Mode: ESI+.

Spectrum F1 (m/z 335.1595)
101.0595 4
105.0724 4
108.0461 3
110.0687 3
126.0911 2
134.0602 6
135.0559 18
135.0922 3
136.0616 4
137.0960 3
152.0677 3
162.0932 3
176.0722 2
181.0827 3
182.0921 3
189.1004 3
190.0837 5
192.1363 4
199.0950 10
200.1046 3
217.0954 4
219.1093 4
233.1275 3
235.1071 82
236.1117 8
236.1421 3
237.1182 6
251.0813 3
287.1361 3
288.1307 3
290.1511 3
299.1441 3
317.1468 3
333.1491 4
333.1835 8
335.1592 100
C17H23N2O5+; most likely C17H22N2O5 as [M+H]+. No structure assigned. Estimated probability 0.83. Retention 174 s.

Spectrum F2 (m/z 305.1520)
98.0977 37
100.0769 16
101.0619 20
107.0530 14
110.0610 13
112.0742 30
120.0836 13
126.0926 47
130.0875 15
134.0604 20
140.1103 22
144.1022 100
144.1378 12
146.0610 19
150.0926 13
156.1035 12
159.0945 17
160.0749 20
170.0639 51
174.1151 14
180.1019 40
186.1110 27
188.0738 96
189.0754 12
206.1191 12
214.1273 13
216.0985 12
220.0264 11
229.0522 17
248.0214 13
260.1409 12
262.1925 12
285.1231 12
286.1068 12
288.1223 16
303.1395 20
Neutral losses: C6H10O4 to 159.0945. Ion formula probably C13H25N2O4S+. Retention 174 s.

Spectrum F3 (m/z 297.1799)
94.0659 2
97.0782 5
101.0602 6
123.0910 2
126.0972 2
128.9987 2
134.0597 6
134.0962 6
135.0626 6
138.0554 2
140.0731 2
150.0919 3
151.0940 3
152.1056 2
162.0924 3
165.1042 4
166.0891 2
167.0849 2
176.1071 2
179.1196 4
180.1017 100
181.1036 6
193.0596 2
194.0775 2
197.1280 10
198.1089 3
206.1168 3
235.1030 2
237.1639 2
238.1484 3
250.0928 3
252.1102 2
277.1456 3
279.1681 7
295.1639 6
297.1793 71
C15H25N2O4+; most likely C15H24N2O4 as [M+H]+. No structure assigned. Estimated probability 0.85. Retention 174 s.

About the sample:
Source: Homo sapiens
MS platform: maXis
This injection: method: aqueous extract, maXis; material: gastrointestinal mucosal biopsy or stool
Project: Human dataset
